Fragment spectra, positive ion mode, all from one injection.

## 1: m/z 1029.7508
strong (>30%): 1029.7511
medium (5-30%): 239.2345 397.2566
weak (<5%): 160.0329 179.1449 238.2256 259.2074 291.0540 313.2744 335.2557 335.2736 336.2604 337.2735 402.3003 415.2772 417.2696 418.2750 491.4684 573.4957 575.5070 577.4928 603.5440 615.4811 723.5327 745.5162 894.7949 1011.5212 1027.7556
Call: The ion is C59H106NaO12+. Another ion of the same compound would help confirm this. RT 6.6 min. CE 20.

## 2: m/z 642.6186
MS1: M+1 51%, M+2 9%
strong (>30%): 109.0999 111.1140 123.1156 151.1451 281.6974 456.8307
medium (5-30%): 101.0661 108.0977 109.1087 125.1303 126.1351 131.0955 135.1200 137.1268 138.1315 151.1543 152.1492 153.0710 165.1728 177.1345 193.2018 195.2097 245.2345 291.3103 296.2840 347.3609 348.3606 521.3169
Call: No confident formula. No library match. RT 7.9 min. CE 20.

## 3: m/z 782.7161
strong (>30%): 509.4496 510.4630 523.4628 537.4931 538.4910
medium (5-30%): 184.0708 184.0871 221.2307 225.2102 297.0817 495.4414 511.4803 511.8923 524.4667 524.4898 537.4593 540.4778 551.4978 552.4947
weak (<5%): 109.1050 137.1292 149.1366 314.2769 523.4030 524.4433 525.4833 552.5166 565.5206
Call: The ion is C48H96NO6+. A better scan would help confirm this. RT 8.4 min. CE 20.

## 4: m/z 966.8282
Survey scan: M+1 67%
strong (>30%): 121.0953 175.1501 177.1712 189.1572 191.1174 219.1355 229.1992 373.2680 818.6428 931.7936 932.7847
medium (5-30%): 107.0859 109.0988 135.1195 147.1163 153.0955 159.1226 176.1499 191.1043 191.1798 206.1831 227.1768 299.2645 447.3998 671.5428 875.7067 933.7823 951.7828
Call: Mass differences fit H2O + NH3 to 931.7936. Small ions: 147.1163 C11H15+, 107.0859 C8H11+. No confident formula. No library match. RT 8.5 min. CE 20.

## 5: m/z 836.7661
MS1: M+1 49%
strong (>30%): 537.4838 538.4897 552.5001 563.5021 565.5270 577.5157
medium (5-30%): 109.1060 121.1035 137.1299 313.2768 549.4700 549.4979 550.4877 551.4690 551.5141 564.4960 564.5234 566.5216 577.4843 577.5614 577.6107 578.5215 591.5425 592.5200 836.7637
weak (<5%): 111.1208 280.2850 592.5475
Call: The ion is C52H102NO6+. A better scan would help confirm this. RT 8.9 min. CE 20.

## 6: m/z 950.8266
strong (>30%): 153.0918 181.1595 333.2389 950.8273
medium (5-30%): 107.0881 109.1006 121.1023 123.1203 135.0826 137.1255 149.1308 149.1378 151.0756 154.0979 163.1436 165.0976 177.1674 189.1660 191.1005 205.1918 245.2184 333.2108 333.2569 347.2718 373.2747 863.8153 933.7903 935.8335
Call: Small ions: 163.1436 C7H19N2O2+, 153.0918 C9H13O2+, 109.1006 C8H13+. No confident formula. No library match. RT 9.1 min. CE 20.

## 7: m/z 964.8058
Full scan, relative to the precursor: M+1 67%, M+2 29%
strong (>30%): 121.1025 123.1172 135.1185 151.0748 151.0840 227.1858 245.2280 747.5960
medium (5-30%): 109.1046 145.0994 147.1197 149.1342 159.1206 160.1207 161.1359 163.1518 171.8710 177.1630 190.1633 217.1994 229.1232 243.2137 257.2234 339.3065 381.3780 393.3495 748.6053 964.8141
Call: Small ions: 123.1172 C9H15+. No confident formula. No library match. RT 9.1 min. CE 20.

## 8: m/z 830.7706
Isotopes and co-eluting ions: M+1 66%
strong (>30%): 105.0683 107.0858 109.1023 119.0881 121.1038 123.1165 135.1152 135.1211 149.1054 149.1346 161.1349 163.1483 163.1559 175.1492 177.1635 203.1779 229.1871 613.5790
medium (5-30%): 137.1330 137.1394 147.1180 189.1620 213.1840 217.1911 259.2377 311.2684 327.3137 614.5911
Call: Ion formula probably C57H100NO2+. A better scan would help confirm this. Some main peaks are unassigned, so the spectrum may be mixed. RT 9.8 min. CE 20.

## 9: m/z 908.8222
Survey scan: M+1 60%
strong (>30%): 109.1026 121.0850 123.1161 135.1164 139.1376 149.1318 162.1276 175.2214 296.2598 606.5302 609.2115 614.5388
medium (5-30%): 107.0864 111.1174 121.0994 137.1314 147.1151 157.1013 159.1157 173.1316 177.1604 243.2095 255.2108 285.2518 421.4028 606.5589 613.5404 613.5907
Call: Ion formula probably C63H106NO2+. A better scan would help confirm this. RT 10.1 min. CE 20.

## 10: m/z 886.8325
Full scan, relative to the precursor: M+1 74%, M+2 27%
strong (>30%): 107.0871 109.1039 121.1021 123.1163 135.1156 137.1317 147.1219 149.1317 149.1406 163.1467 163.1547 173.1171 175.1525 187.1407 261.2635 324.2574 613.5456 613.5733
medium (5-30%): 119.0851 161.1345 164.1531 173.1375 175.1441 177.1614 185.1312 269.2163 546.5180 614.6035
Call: Small ions: 163.1547 C6H19N4O+, 149.1406 C5H17N4O+, 149.1317 C11H17+, 137.1317 C10H17+, 123.1163 C9H15+, 121.1021 C9H13+, 119.0851 C9H11+. No confident formula. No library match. RT 10.8 min. CE 20.

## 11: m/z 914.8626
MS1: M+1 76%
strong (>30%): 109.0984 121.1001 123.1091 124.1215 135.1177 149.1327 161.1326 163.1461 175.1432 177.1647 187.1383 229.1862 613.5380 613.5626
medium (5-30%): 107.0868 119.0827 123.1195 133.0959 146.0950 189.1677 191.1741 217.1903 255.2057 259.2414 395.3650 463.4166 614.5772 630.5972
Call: Small ions: 161.1326 C12H17+, 149.1327 C11H17+, 135.1177 C10H15+. No confident formula. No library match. RT 11.4 min. CE 20.

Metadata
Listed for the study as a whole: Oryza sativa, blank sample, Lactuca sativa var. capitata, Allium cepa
Mass spectrometer: Waters Xevo G2 Q-Tof
This injection: growth med: soil (promix and vermiculite); cultivar: Superior corn; organism: Zea mays subsp. Mays
Study: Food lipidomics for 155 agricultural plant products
